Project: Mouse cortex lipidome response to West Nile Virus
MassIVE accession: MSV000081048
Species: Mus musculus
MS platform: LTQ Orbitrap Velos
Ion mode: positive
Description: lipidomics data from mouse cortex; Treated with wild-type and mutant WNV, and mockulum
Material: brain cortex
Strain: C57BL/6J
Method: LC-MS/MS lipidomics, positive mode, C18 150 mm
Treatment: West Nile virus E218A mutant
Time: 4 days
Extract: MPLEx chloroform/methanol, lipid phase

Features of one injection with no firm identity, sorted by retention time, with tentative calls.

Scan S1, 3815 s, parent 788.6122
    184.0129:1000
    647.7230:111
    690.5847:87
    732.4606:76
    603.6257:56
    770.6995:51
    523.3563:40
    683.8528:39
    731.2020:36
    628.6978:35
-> Ion formula probably C44H87NO8P+. Likely class: Glycerophospholipids. (p = 0.58)

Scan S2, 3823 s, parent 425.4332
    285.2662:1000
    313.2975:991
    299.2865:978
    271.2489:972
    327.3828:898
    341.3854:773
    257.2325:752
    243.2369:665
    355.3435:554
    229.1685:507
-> Ion formula probably C28H57O2+. Some main peaks are unassigned, so the spectrum may be mixed.

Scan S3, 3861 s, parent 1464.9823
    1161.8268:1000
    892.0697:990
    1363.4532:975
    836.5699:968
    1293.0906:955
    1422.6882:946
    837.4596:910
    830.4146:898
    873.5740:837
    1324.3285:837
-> Ion formula probably C81H144NO17P2+. Some main peaks are unassigned, so the spectrum may be mixed.
